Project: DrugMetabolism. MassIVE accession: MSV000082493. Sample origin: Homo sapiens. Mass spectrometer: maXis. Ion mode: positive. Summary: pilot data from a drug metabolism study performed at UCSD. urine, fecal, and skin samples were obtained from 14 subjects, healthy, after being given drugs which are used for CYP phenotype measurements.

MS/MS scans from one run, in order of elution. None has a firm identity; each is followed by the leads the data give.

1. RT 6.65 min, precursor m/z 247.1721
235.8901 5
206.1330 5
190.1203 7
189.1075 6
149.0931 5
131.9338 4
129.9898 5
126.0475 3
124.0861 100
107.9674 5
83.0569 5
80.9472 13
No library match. Candidate ion formulas, none certain: C13H27O2S+ (score 0.45, explains 46%).

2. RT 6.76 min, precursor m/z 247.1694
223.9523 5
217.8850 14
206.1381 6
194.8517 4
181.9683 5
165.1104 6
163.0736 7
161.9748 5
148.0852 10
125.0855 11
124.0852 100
Best ion formula, uncertain: C16H23O2+. This scan alone may not settle the call. Much of the strong signal is not assigned to this ion.

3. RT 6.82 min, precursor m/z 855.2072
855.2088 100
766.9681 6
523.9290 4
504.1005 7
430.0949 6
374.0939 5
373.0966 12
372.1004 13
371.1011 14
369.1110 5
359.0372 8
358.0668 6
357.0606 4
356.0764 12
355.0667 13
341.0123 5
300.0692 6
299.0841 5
Best ion formula, uncertain: C42H40NaO18+. This scan alone may not settle the call.

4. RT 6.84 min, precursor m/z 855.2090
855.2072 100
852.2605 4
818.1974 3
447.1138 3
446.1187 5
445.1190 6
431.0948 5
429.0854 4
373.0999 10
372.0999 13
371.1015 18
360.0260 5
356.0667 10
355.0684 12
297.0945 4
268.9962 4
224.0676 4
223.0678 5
Likely siloxane background ion. This scan alone may not settle the call.

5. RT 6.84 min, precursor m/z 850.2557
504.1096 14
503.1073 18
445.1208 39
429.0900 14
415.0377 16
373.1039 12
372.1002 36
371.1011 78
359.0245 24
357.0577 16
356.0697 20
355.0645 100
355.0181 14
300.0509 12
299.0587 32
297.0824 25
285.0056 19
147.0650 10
Likely siloxane background ion. This scan alone may not settle the call.

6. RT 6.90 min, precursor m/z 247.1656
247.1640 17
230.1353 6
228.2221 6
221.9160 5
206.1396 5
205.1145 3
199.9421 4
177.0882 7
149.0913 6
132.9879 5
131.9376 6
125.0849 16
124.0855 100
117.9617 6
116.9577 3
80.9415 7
Best ion formula, uncertain: C12H19N6+. This scan alone may not settle the call.
Peak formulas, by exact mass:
124.0855: C6H10N3+
177.0882: C7H9N6+ loss of C5H10
206.1396: C10H16N5+ loss of C2H3N
247.1640: precursor

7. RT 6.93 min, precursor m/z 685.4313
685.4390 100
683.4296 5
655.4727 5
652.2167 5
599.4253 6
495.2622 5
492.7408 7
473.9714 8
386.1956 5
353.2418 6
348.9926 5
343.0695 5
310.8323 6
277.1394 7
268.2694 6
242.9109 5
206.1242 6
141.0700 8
Best ion formula, uncertain: C42H63NaO4P+. This ion alone may not settle the call.

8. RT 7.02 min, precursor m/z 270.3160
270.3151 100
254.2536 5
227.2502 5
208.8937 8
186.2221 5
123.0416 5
Best ion formula, uncertain: C18H40N+.
